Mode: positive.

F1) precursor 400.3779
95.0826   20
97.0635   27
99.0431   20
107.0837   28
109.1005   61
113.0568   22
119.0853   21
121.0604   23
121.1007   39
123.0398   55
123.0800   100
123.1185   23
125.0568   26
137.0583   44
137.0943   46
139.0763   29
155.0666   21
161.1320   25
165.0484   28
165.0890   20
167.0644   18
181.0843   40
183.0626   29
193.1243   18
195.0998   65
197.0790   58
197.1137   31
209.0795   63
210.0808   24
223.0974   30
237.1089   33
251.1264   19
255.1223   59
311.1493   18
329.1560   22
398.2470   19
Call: Best ion formula, uncertain: C24H50NO3+. tR 6.9 min.

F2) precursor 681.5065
122.0967   2
123.0414   4
123.0790   1
137.0587   1 (C8H9O2+)
179.1035   1 (C9H16NaO2+)
181.0823   3 (C8H14NaO3+)
195.0985   2 (C9H16NaO3+)
197.0777   3 (C8H14NaO4+)
209.0782   3 (C9H14NaO4+)
223.0959   1 (C12H15O4+)
237.1112   2 (C13H17O4+)
253.1052   1
255.1215   2 (C13H19O5+)
267.1204   2 (C12H20NaO5+)
283.1153   1 (C12H20NaO6+)
293.1409   1
307.1520   2 (C17H23O5+)
309.1331   1 (C16H21O6+)
311.1458   2 (C14H24NaO6+)
313.1616   2 (C14H26NaO6+)
323.1519   2
329.1557   3
337.1601   1 (C16H26NaO6+)
341.1593   1
365.1546   1
365.1965   2
381.1836   2
385.1802   1
401.2659   3
402.2683   1
619.5105   1
663.4962   8 (C41H68NaO5+ (H2O lost))
664.4971   3
665.5134   1
679.4447   1
681.5065   100 (C41H70NaO6+ (precursor))
Call: Best ion formula, uncertain: C41H70NaO6+. Estimated probability 0.57. tR 7.6 min.

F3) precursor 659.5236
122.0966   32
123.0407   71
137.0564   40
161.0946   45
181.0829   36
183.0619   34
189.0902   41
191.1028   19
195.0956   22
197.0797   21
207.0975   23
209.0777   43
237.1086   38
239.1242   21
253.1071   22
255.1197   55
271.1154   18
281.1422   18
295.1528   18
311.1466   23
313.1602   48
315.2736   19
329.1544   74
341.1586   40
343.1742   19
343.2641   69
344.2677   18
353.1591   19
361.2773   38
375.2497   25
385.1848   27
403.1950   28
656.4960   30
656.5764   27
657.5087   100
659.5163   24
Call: Small ions: 122.0966 C8H12N+. No formula scored well. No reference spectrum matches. tR 7.6 min.

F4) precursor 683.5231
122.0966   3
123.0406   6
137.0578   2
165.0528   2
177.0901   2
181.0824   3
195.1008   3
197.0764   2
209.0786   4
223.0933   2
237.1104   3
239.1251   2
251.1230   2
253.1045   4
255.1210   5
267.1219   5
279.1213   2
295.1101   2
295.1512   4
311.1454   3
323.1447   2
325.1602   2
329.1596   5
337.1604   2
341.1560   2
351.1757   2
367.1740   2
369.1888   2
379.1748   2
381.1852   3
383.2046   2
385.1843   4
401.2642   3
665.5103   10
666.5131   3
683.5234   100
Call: Losses from the precursor: H2O to 665.5103. Small ions: 122.0966 C8H12N+. No formula scored well. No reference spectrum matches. tR 8.0 min.

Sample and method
Organism: Curreya grandicipis
Acquired on: impact HD
Preparation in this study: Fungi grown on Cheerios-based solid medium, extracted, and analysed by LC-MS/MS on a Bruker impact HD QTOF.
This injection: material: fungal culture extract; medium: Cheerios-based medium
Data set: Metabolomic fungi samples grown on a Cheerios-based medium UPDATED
Tags: Metabolomic, fungi, Microbes, Cheerios
MassIVE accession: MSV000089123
